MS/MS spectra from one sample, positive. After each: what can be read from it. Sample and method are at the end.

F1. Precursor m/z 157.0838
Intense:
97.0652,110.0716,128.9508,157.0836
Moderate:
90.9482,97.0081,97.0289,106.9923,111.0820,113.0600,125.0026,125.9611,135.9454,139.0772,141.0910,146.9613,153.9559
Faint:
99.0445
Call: Ion formula probably C6H14NaO3+. The call may need more than this one scan. It comes off at 0.7 min.

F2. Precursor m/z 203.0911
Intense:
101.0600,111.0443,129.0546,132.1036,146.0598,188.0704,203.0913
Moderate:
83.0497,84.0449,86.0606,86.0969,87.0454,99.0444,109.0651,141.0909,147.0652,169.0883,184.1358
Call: Low-mass fragments fit 129.0546 C6H9O3+, 111.0443 C6H7O2+, 109.0651 C7H9O+, 101.0600 C5H9O2+, 99.0444 C5H7O2+, 86.0606 C4H8NO+, 84.0449 C4H6NO+, 83.0497 C5H7O+. Possible markers: 84.0449 (glutamate or glutamine fragment). It comes off at 0.8 min.

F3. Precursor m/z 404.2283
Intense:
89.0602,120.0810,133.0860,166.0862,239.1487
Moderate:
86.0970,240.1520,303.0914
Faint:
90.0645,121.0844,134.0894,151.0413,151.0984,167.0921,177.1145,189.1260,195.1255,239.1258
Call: Tentative formulas, best first: C19H34NO8+ (75% of fragment height). Under C19H34NO8+: fragments: 239.1487 C10H23O6+, 166.0862 C9H12NO2+, 133.0860 C6H13O3+, 89.0602 C4H9O2+. It comes off at 0.6 min.

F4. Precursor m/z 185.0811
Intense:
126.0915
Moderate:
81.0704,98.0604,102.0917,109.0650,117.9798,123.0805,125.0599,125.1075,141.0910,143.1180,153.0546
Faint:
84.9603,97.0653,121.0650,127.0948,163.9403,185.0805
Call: Likely formula C9H12O4 ([M+H]+, ion C9H13O4+). Much of the strong signal is not assigned to this ion. It comes off at 0.7 min.

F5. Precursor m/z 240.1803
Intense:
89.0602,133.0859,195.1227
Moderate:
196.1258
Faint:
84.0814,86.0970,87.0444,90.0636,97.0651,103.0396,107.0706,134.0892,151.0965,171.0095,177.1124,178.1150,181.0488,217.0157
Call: [M+NH4]+ of C10H22O5, probably 3,6,9,12-Tetraoxatetradecan-1-ol, CCOCCOCCOCCOCCO. Estimated probability 0.73. It comes off at 0.6 min.
Peak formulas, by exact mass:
195.1227 C8H19O5+
177.1124 C8H17O4+
151.0965 C6H15O4+ (*OCCOCCOCCO)
107.0706 C4H11O3+ (*OCCOCCO)
89.0602 C4H9O2+
Chance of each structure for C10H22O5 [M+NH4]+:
3,6,9,12-Tetraoxatetradecan-1-ol, CCOCCOCCOCCOCCO: 0.73
other: 0.27

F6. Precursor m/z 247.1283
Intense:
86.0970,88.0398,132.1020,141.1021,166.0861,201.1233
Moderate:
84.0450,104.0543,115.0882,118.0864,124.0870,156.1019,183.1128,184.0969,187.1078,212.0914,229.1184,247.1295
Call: Likely formula C10H18N2O5 ([M+H]+, ion C10H19N2O5+). Likely class: Carboxylic acids and derivatives. Estimated probability 0.99. It comes off at 0.6 min.
Peak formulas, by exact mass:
247.1295 C10H19N2O5+ precursor
229.1184 C10H17N2O4+
212.0914 C10H14NO4+
201.1233 C9H17N2O3+
187.1078 C8H15N2O3+
184.0969 C9H14NO3+
183.1128 C9H15N2O2+
166.0861 C9H12NO2+
156.1019 C8H14NO2+
141.1021 C7H13N2O+
132.1020 C6H14NO2+
118.0864 C5H12NO2+
88.0398 C3H6NO2+
86.0970 C5H12N+
84.0450 C4H6NO+
Chance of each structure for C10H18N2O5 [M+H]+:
aspartylleucine, CC(C)CC(NC(=O)C(N)CC(=O)O)C(=O)O: 0.30
Asp-Ile, CCC(C)C(NC(=O)C(N)CC(=O)O)C(=O)O: 0.23
other: 0.47

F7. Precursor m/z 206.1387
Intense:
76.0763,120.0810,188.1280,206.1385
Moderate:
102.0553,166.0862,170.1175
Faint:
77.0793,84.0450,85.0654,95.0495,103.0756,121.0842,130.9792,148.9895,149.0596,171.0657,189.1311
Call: [M+H]+ of C9H19NO4, probably Dexpanthenol, CC(C)(CO)C(O)C(=O)NCCCO. Estimated probability 0.73. It comes off at 0.6 min.
Peak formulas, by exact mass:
206.1385 C9H20NO4+ precursor
188.1280 C9H18NO3+
170.1175 C9H16NO2+
120.0810 C8H10N+
103.0756 C5H11O2+ (*C(O)C(C)(C)CO)
102.0553 C4H8NO2+ (*C(=O)NCCCO)
95.0495 C6H7O+
85.0654 C5H9O+
84.0450 C4H6NO+
76.0763 C3H10NO+
Chance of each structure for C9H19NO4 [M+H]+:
Dexpanthenol, CC(C)(CO)C(O)C(=O)NCCCO: 0.73
other: 0.27

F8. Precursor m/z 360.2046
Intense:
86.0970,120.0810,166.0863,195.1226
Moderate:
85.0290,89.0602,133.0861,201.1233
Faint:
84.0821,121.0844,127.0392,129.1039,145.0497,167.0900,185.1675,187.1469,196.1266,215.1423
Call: Low-mass fragments fit 133.0861 C6H13O3+, 127.0392 C6H7O3+, 120.0810 C8H10N+, 89.0602 C4H9O2+, 86.0970 C5H12N+, 85.0290 C4H5O2+. Possible markers: 120.0810 (phenylalanine immonium), 89.0602 (polyethylene glycol unit), 86.0970 (leucine or isoleucine immonium). It comes off at 0.6 min.

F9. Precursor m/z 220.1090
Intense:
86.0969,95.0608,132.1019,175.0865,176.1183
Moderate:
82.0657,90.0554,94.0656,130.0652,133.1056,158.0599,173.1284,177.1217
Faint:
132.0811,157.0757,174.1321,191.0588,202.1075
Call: Likely formula C11H13N3O2 ([M+H]+, ion C11H14N3O2+). Estimated probability 0.77. It comes off at 0.7 min.
Peak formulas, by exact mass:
176.1183 C10H14N3+
175.0865 C10H11N2O+
158.0599 C10H8NO+
157.0757 C10H9N2+
132.0811 C9H10N+
130.0652 C9H8N+
95.0608 C5H7N2+
94.0656 C6H8N+
90.0554 C3H8NO2+
82.0657 C5H8N+

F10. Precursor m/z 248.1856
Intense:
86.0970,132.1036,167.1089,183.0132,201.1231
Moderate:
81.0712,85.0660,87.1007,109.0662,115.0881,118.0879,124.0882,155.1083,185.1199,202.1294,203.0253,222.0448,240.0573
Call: Ion formula probably C12H26NO4+. Much of the strong signal is not assigned to this ion. It comes off at 0.8 min.

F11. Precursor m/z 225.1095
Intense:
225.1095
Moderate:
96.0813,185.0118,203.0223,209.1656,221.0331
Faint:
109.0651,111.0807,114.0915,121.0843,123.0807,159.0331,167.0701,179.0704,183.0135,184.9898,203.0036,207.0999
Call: Likely formula C10H18O4 ([M+Na]+, ion C10H18NaO4+). It comes off at 0.9 min.

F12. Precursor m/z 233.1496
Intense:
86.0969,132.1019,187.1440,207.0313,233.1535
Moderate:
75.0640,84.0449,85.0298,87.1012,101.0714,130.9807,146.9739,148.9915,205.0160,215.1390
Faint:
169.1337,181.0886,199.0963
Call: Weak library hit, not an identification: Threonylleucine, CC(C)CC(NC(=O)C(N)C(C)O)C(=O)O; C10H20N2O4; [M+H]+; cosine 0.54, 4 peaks. Neutral losses: H2O to 215.1390, CH2O2 to 187.1440. Low-mass fragments fit 169.1337 C9H17N2O+, 132.1019 C6H14NO2+, 101.0714 C4H9N2O+, 86.0969 C5H12N+, 84.0449 C4H6NO+. Possible markers: 86.0969 (leucine or isoleucine immonium). It comes off at 0.7 min.

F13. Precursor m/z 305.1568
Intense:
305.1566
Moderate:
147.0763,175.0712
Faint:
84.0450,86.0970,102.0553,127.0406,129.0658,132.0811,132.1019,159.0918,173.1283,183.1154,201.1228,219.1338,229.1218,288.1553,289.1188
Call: Tentative formulas, best first: C10H21N6O5+ (80% of fragment height). Low-mass fragments fit 147.0763 C5H11N2O3+, 132.1019 C6H14NO2+, 132.0811 C9H10N+, 129.0658 C5H9N2O2+, 102.0553 C4H8NO2+, 86.0970 C5H12N+, 84.0450 C4H6NO+. Possible markers: 86.0970 (leucine or isoleucine immonium). It comes off at 0.8 min.

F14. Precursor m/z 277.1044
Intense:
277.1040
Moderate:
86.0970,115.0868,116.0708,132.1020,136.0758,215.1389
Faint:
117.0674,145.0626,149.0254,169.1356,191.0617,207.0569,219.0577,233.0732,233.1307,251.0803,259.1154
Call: Neutral losses: C5H8O4 to 145.0626. Low-mass fragments fit 136.0758 C8H10NO+, 132.1020 C6H14NO2+, 116.0708 C5H10NO2+, 115.0868 C5H11N2O+, 86.0970 C5H12N+. Possible markers: 136.0758 (tyrosine immonium), 86.0970 (leucine or isoleucine immonium). It comes off at 0.6 min.

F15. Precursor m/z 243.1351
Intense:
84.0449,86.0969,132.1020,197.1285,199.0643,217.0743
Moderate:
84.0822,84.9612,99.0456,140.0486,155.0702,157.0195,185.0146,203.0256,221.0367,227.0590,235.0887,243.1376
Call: Ion formula probably C11H19N2O4+. This scan alone may not settle the call. It comes off at 0.8 min.

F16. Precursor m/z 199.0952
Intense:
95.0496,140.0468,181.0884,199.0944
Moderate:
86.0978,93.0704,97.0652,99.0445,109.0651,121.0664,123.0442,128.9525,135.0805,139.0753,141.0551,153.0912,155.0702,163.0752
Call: Neutral losses: 2 H2O to 163.0752, C2H4O2 to 139.0753. Low-mass fragments fit 141.0551 C7H9O3+, 135.0805 C9H11O+, 123.0442 C7H7O2+, 109.0651 C7H9O+, 99.0445 C5H7O2+, 97.0652 C6H9O+, 95.0496 C6H7O+, 93.0704 C7H9+. It comes off at 0.7 min.

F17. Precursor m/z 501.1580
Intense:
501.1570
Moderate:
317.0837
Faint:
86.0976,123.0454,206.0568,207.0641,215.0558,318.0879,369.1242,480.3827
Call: Tentatively COc1cc(OC)c(OC2OC(COC3OCC(O)(CO)C3O)C(O)C(O)C2O)c(OC)c1 or a related isomer (C20H30O13, [M+Na]+). Estimated probability 0.50. It comes off at 0.7 min.
Peak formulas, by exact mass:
501.1570 C20H30NaO13+ precursor
317.0837 C11H18NaO9+
215.0558 C9H11O6+
206.0568 C11H10O4+•

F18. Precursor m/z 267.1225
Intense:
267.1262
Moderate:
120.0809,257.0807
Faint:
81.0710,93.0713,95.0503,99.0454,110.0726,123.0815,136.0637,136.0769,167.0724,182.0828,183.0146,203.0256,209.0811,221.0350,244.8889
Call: Low-mass fragments fit 120.0809 C8H10N+. Possible markers: 120.0809 (phenylalanine immonium). It comes off at 0.8 min.

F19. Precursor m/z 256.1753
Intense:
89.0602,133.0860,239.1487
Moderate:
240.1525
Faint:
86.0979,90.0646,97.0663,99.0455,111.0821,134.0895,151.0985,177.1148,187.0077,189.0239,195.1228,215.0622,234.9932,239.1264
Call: [M+NH4]+ of C10H22O6, probably pentaethylene glycol, OCCOCCOCCOCCOCCO. Likely class: Organooxygen compounds. Estimated probability 0.89. It comes off at 0.7 min.
Peak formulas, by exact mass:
239.1487 C10H23O6+
195.1228 C8H19O5+ (*OCCOCCOCCOCCO)
133.0860 C6H13O3+ (*CCOCCOCCO)
89.0602 C4H9O2+ (*CCOCCO)
Chance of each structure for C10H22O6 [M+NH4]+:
pentaethylene glycol, OCCOCCOCCOCCOCCO: 0.89
other: 0.11

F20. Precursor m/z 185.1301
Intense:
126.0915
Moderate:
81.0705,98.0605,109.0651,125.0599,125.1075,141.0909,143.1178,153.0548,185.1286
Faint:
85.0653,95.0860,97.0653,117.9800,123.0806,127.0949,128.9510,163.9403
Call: Likely formula C9H16N2O2 ([M+H]+, ion C9H17N2O2+). Estimated probability 0.84. It comes off at 0.7 min.
Peak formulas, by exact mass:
185.1286 C9H17N2O2+ precursor
143.1178 C7H15N2O+
141.0909 C8H13O2+
126.0915 C7H12NO+
125.1075 C7H13N2+
125.0599 C7H9O2+
123.0806 C8H11O+
109.0651 C7H9O+
98.0605 C5H8NO+
97.0653 C6H9O+
95.0860 C7H11+
85.0653 C5H9O+
81.0705 C6H9+

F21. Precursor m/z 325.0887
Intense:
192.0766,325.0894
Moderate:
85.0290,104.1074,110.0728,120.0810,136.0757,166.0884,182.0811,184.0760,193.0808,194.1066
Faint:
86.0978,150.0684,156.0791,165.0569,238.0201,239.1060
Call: Low-mass fragments fit 120.0810 C8H10N+, 104.1074 C5H14NO+, 85.0290 C4H5O2+. Possible markers: 120.0810 (phenylalanine immonium). It comes off at 0.6 min.

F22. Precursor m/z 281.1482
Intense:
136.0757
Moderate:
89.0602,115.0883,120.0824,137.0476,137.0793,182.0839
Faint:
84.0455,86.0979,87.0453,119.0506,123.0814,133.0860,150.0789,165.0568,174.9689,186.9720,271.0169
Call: Ion formula probably C14H21N2O4+. This scan alone may not settle the call. Estimated probability 0.74. It comes off at 0.6 min.
Peak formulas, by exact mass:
182.0839 C12H10N2+•
137.0476 C7H7NO2+•
136.0757 C8H10NO+
123.0814 C8H11O+
Chance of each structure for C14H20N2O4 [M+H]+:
Val-Tyr, CC(C)C(N)C(=O)NC(Cc1ccc(O)cc1)C(=O)O: 0.08
2-(5-aminopentanoylamino)-3-(4-hydroxyphenyl)propanoic acid, NCCCCC(=O)NC(Cc1ccc(O)cc1)C(=O)O: 0.05
Tyrosyl-Valine, CC(C)C(NC(=O)C(N)Cc1ccc(O)cc1)C(=O)O: 0.04
other: 0.83

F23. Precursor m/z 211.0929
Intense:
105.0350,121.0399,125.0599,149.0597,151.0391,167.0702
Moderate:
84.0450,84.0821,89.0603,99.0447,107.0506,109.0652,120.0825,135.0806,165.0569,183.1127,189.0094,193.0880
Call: Low-mass fragments fit 99.0447 C5H7O2+, 89.0603 C4H9O2+. Possible markers: 89.0603 (polyethylene glycol unit). It comes off at 0.7 min.

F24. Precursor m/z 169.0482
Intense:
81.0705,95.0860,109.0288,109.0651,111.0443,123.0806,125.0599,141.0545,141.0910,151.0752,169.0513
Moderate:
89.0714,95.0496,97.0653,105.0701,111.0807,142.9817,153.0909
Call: Neutral losses: CO to 141.0545. Low-mass fragments fit 125.0599 C7H9O2+, 111.0443 C6H7O2+, 109.0651 C7H9O+, 109.0288 C6H5O2+, 97.0653 C6H9O+, 95.0496 C6H7O+, 89.0714 C3H9N2O+, 81.0705 C6H9+. It comes off at 0.8 min.

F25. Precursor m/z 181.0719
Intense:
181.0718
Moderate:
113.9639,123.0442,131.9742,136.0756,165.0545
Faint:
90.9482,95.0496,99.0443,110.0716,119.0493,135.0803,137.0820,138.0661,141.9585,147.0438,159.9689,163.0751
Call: Ion formula probably C7H9N4O2+. It comes off at 0.6 min.

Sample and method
Sample origin: Homo sapiens
Instrument: Q Exactive
Study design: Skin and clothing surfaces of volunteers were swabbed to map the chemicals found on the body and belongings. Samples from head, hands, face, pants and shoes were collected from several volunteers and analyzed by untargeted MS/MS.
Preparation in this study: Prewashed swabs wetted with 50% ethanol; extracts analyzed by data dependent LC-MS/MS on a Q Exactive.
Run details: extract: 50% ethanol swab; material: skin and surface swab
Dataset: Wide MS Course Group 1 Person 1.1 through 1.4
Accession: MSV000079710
